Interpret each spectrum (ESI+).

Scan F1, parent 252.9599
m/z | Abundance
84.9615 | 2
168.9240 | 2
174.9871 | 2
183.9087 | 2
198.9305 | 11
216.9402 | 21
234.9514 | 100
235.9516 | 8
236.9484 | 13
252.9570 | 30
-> Reads as inorganic or metal-containing ion. Confidence 0.80. RT 6 s.

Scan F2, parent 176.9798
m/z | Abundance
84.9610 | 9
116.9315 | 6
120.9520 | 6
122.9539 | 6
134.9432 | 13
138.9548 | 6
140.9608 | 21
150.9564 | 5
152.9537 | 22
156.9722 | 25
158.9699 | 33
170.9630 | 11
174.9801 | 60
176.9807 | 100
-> Reads as inorganic or metal-containing ion. Confidence 0.80. RT 7 s.

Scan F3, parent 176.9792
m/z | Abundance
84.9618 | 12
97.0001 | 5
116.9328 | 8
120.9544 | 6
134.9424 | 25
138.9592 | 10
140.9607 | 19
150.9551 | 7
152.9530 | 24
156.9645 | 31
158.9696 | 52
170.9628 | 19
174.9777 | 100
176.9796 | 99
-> Reads as inorganic or metal-containing ion. Confidence 0.80. RT 13 s.

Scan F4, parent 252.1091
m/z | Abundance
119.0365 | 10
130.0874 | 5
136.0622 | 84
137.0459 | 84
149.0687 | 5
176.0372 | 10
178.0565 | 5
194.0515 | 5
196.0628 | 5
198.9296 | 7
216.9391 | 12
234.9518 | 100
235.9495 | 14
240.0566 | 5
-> Ion formula probably C10H14N5O3+. Confidence 0.87. RT 80 s.
Annotated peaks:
- m/z 130.0874 C6H12NO2+
- m/z 136.0622 C5H6N5+
- m/z 137.0459 C5H5N4O+

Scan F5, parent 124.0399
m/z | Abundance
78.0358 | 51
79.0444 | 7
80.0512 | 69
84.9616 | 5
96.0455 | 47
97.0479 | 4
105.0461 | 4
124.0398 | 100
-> Ion formula probably C6H6NO2+. Possibly formed in the source. RT 24 s.

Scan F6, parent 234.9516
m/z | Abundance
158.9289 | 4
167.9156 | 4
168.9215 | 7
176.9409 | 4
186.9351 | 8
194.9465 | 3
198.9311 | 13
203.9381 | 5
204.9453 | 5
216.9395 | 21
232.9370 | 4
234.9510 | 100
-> Reads as inorganic or metal-containing ion. Confidence 0.80. RT 4 s.

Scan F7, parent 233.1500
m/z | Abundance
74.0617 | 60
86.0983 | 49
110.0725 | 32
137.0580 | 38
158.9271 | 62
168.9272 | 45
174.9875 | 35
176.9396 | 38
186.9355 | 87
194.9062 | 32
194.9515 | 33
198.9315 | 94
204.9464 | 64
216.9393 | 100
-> Ion formula probably C10H21N2O4+. Some main peaks are unassigned, so the spectrum may be mixed. RT 109 s.

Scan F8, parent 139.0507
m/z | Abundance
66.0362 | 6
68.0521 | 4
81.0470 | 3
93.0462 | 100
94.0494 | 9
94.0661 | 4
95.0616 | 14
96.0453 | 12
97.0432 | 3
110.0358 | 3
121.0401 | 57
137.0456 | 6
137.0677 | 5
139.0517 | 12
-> Ion formula probably C6H7N2O2+. A better scan would help confirm this. RT 18 s.

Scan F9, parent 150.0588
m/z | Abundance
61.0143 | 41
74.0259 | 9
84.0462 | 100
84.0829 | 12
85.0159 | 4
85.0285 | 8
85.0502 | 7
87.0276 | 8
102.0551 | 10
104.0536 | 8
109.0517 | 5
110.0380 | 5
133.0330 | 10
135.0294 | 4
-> The ion is C5H12NO2S+. A better scan would help confirm this. Some main peaks are unassigned, so the spectrum may be mixed. RT 21 s.

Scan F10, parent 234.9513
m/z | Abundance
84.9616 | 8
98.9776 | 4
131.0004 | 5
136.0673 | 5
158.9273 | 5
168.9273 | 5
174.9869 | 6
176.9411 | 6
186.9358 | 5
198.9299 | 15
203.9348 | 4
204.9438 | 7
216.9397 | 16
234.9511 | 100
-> Reads as inorganic or metal-containing ion. Confidence 0.80. RT 67 s.

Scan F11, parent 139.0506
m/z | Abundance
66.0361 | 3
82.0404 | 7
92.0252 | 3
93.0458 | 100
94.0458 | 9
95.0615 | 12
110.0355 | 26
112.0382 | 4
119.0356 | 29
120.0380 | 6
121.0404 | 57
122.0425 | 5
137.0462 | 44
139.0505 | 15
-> Likely formula C6H6N2O2 ([M+H]+, ion C6H7N2O2+). A better scan would help confirm this. Confidence 0.78. RT 24 s.
Annotated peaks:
- m/z 93.0458 C5H5N2+ loss of CH2O2
- m/z 95.0615 C5H7N2+ loss of CO2
- m/z 121.0404 C6H5N2O+ loss of H2O
Structure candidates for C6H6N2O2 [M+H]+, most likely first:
- Urocanic acid, O=C(O)C=Cc1cnc[nH]1: 13%
- Nicoxamat, O=C(NO)c1cccnc1: 6%
- 2-aminonicotinic acid, Nc1ncccc1C(=O)O: 6%
- 1H-1,4-diazepine-2-carboxylic acid, O=C(O)C1=CN=CC=CN1: 3%
- something else: 72%

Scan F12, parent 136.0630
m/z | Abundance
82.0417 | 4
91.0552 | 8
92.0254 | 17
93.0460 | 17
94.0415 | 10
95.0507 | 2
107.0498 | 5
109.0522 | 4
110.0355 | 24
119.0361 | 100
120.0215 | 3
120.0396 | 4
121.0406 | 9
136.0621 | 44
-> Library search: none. Formula: undetermined. Mass differences fit NH3 to 119.0361. RT 23 s.

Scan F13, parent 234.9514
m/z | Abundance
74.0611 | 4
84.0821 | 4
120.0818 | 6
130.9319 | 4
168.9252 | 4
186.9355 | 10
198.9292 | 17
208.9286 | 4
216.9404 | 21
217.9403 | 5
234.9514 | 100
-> Reads as inorganic or metal-containing ion. Confidence 0.80. RT 117 s.

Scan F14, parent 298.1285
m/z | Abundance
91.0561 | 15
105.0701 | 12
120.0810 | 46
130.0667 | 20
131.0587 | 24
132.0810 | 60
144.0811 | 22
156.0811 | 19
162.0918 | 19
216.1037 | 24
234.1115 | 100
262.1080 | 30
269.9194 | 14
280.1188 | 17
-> Likely formula C14H19NO6 ([M+H]+, ion C14H20NO6+). Likely class: Carboxylic acids and derivatives. Confidence 0.98. RT 130 s.
Annotated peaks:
- m/z 105.0701 C8H9+
- m/z 132.0810 C9H10N+
- m/z 144.0811 C10H10N+
- m/z 156.0811 C11H10N+
- m/z 162.0918 C10H12NO+
- m/z 262.1080 C14H16NO4+ loss of 2 H2O
- m/z 280.1188 C14H18NO5+ loss of H2O
Structure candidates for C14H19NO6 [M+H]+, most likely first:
- O=C(O)C(Cc1ccccc1)NCC1(O)OCC(O)C1O: 28%
- O=CC(NC(Cc1ccccc1)C(=O)O)C(O)C(O)CO (in silico): 5%
- O=C(O)C(Cc1ccccc1)N=CC(O)C(O)C(O)CO (in silico): 3%
- something else: 64%

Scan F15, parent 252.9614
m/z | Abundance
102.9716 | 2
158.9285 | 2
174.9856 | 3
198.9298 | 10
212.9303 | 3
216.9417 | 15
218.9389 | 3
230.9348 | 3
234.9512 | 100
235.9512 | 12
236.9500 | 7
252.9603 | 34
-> Reads as inorganic or metal-containing ion. Confidence 0.80. RT 119 s.

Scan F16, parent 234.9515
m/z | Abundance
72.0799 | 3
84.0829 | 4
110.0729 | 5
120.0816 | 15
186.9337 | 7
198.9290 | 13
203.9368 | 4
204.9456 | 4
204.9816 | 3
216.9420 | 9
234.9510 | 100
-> Reads as inorganic or metal-containing ion. Confidence 0.80. RT 139 s.

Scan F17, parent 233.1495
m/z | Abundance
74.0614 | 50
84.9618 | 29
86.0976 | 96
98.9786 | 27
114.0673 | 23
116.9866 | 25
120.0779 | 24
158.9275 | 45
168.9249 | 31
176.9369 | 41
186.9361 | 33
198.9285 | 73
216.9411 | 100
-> Ion formula probably C10H21N2O4+. Some main peaks are unassigned, so the spectrum may be mixed. RT 88 s.

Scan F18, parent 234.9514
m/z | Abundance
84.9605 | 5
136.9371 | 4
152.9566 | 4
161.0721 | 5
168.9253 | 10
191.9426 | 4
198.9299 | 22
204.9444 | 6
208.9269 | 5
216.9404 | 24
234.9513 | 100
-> Reads as inorganic or metal-containing ion. Confidence 0.80. RT 65 s.

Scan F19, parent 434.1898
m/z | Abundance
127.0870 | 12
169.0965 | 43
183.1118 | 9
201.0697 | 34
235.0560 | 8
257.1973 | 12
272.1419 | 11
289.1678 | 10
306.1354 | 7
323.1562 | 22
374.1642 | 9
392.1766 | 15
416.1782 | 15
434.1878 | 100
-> Likely formula C17H31N5O4S2 ([M+H]+, ion C17H32N5O4S2+). A better scan would help confirm this. Confidence 0.70. RT 70 s.
Annotated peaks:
- m/z 127.0870 C6H11N2O+
- m/z 169.0965 C6H11N5O+•
- m/z 183.1118 C7H13N5O+•
- m/z 257.1973 C12H25N4O2+
- m/z 416.1782 C17H30N5O3S2+ loss of H2O
- m/z 434.1878 C17H32N5O4S2+ precursor

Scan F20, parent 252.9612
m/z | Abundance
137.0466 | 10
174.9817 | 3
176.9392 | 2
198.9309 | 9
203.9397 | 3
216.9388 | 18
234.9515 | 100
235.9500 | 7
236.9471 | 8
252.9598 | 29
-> Reads as inorganic or metal-containing ion. Confidence 0.80. RT 136 s.

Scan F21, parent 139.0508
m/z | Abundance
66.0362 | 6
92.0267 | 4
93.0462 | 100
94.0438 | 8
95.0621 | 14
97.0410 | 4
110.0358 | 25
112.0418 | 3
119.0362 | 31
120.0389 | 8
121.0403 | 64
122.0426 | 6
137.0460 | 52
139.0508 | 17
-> Likely Urocanic acid, O=C(O)C=Cc1cnc[nH]1 (C6H6N2O2, [M+H]+). RT 23 s.

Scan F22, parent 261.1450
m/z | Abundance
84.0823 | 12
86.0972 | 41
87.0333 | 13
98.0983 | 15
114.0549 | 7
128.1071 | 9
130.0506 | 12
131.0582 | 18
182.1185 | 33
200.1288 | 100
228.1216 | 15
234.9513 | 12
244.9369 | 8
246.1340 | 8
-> Ion formula probably C11H21N2O5+. Confidence 0.86. RT 45 s.
Annotated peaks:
- m/z 86.0972 C5H12N+
- m/z 114.0549 C5H8NO2+
- m/z 128.1071 C7H14NO+
- m/z 130.0506 C5H8NO3+
- m/z 182.1185 C10H16NO2+ loss of CH5NO3
- m/z 200.1288 C10H18NO3+ loss of CH3NO2

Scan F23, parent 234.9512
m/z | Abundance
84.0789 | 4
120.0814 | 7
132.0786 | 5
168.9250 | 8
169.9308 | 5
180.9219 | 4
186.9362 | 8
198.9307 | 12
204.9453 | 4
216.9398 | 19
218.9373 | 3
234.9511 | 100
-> Reads as inorganic or metal-containing ion. Confidence 0.80. RT 135 s.

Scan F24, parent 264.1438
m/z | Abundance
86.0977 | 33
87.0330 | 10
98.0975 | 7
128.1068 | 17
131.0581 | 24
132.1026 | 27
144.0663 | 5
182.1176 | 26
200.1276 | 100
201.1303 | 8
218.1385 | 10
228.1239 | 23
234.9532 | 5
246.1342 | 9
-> The ion is C11H22NO6+. A better scan would help confirm this. RT 40 s.

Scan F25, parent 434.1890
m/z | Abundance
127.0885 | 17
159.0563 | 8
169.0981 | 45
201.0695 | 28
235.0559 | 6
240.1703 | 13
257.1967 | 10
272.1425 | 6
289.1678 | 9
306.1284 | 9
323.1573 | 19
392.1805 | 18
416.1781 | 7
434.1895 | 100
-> Likely formula C17H31N5O4S2 ([M+H]+, ion C17H32N5O4S2+). A better scan would help confirm this. Confidence 0.81. RT 101 s.
Annotated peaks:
- m/z 159.0563 C9H7N2O+
- m/z 169.0981 C8H13N2O2+
- m/z 272.1425 C12H22N3O2S+
- m/z 306.1284 C15H20N3O2S+
- m/z 323.1573 C12H27N4O2S2+
- m/z 392.1805 C15H30N5O3S2+ loss of C2H2O
- m/z 416.1781 C17H30N5O3S2+ loss of H2O
- m/z 434.1895 C17H32N5O4S2+ precursor

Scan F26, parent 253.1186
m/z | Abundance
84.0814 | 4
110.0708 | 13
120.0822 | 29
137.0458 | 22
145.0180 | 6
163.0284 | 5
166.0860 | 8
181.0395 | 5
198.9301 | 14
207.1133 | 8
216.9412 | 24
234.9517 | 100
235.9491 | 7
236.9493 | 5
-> Ion formula probably C12H17N2O4+. A better scan would help confirm this. Some main peaks are unassigned, so the spectrum may be mixed. RT 147 s.

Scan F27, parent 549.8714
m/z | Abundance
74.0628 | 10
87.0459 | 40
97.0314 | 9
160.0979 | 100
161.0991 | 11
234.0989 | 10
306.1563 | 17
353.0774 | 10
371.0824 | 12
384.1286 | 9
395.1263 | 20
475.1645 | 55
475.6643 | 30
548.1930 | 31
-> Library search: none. Formula: undetermined. RT 153 s.

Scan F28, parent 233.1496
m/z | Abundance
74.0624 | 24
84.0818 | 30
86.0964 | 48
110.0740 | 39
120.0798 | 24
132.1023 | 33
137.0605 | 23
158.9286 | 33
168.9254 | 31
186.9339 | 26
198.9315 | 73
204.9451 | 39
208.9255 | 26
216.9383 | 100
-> Ion formula probably C10H21N2O4+. Some main peaks are unassigned, so the spectrum may be mixed. RT 89 s.

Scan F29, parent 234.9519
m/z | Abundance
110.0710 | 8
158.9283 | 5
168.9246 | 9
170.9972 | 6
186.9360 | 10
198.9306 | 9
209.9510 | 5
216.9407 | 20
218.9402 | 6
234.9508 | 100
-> Reads as inorganic or metal-containing ion. Confidence 0.80. RT 58 s.

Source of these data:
Sample origin: Mus musculus
Mass spectrometer: maXis
Preparation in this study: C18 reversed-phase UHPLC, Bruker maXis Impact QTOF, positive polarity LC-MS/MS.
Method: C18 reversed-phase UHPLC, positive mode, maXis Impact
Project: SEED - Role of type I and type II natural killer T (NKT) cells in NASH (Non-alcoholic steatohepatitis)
